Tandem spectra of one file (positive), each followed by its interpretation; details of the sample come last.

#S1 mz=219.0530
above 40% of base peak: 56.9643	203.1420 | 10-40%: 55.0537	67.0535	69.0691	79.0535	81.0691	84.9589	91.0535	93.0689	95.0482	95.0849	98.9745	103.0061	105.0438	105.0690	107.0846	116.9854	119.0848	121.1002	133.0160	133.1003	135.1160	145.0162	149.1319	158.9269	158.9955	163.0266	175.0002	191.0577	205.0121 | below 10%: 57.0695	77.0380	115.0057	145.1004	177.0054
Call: Reads as calcium adduct ion (CaC7H15O5+). A better scan would help confirm this. Confidence 0.95. Retention 370 s.

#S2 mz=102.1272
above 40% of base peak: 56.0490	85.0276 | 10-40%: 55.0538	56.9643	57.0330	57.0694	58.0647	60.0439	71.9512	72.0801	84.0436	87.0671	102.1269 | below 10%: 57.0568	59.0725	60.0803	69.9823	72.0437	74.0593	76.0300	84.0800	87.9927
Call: Tentative composition C6H16N+. Retention 371 s.

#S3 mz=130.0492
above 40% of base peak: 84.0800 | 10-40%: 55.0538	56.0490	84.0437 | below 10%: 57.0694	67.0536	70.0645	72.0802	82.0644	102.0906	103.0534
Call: Likely formula C5H7NO3 ([M+H]+, ion C5H8NO3+). Retention 371 s.

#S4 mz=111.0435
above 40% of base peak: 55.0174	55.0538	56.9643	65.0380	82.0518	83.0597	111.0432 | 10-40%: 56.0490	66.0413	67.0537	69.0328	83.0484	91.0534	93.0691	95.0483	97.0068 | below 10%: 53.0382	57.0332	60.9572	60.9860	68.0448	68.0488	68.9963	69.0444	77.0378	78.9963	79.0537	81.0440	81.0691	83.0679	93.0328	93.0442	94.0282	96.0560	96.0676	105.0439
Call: Composition C6H7O2+; not identified further. Possibly formed in the source. Retention 371 s.

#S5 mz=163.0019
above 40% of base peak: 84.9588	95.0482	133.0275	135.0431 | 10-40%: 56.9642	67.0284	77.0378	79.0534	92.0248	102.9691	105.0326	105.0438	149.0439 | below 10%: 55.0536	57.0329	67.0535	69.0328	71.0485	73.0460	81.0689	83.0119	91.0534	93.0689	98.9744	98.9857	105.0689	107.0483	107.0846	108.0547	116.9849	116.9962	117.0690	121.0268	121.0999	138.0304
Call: Reads as calcium adduct ion (CaC2H7N2O4+). Confidence 0.62. Retention 372 s.

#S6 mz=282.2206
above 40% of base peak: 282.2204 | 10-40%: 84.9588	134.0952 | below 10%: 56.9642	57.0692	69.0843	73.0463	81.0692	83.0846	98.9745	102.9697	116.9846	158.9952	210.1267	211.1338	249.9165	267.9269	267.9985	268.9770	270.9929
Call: Composition C20H28N+; not identified further. Retention 372 s.

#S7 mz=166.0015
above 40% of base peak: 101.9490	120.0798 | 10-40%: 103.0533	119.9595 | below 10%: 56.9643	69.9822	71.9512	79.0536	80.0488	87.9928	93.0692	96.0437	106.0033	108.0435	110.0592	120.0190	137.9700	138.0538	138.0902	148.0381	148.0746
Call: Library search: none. No confident formula. Mass differences fit C2H6O to 119.9595. Retention 373 s.

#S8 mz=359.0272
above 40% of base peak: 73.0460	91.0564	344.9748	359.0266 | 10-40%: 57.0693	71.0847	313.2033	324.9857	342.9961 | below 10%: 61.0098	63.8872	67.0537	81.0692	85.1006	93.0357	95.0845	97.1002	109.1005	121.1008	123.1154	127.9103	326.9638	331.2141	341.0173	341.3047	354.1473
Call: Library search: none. No confident formula. Small ions: 123.1154 C9H15+, 97.1002 C7H13+, 95.0845 C7H11+, 85.1006 C6H13+, 81.0692 C6H9+, 71.0847 C5H11+, 57.0693 C4H9+. Retention 373 s.

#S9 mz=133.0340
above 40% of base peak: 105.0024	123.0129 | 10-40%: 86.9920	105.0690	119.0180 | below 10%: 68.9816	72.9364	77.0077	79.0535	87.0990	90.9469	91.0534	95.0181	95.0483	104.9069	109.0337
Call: Reads as magnesium adduct ion (MgC3H9O4+). Confidence 0.97. Retention 374 s.

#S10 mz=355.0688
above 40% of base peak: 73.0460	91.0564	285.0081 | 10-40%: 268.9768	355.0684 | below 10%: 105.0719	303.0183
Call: Reads as siloxane background ion. Confidence 0.95. Retention 374 s.

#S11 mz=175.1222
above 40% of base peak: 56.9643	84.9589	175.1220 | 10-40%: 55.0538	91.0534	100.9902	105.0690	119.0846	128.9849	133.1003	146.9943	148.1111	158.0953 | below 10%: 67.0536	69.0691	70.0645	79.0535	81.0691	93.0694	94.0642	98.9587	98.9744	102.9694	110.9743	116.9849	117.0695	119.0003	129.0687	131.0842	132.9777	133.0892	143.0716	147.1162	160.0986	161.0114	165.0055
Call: Likely formula C11H14N2 ([M+H]+, ion C11H15N2+). Some main peaks are unassigned, so the spectrum may be mixed. Retention 374 s.

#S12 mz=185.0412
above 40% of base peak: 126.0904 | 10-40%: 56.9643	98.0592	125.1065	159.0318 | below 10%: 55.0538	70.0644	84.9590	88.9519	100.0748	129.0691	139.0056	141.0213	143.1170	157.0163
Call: Tentative composition C6H10NaO5+. This spectrum alone may not be enough to confirm it. Some main peaks are unassigned, so the spectrum may be mixed. Retention 374 s.

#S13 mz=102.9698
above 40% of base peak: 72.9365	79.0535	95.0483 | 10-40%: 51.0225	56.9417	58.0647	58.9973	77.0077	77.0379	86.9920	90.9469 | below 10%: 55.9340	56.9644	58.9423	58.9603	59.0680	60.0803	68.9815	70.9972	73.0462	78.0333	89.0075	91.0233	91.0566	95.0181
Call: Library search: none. No confident formula. Retention 374 s.

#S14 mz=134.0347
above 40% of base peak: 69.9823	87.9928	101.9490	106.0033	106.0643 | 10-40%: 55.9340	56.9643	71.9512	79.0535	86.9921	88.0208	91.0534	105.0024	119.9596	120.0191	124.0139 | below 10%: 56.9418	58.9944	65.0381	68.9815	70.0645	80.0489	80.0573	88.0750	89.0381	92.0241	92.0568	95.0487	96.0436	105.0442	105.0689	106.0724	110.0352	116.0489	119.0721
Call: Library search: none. No confident formula. Mass differences fit C2H4 to 106.0033, C2H6O to 87.9928. Small ions: 95.0487 C6H7O+, 92.0241 C4H2N3+, 79.0535 C6H7+, 70.0645 C4H8N+. Retention 375 s.

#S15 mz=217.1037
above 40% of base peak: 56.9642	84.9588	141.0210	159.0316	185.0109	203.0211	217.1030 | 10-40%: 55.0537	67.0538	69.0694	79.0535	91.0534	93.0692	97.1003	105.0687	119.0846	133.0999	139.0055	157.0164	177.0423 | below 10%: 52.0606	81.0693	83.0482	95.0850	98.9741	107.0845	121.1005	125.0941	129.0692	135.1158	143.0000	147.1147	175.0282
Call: Tentative composition C8H18NaO5+. A better scan would help confirm this. Some main peaks are unassigned, so the spectrum may be mixed. Retention 375 s.

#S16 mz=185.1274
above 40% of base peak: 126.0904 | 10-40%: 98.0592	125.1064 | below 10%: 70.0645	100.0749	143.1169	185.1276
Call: Likely N-[3-(2-oxopyrrolidin-1-yl)propyl]acetamide, CC(=O)NCCCN1CCCC1=O (C9H16N2O2, [M+H]+). Likely class: Pyrrolidines. Confidence 0.78. Retention 376 s.
Assigned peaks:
185.1276 = C9H17N2O2+ (precursor)
143.1169 = C7H15N2O+
126.0904 = C7H12NO+ (piece *CCCN1CCCC1=O)
125.1064 = C7H13N2+
100.0749 = C5H10NO+
98.0592 = C5H8NO+
Ranked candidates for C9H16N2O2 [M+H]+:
78% N-[3-(2-oxopyrrolidin-1-yl)propyl]acetamide, CC(=O)NCCCN1CCCC1=O
22% none of these

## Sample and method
Sample origin: Homo sapiens
Mass spectrometer: Orbitrap Fusion Lumos
Study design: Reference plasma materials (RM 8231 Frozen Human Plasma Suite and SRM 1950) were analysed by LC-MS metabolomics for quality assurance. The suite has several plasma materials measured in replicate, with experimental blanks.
Method: C18 HSS T3, positive mode
Group: suite 2 material A
Extract: cold ethanol protein precipitation
Material: plasma (NIST RM 8231 suite)
Title: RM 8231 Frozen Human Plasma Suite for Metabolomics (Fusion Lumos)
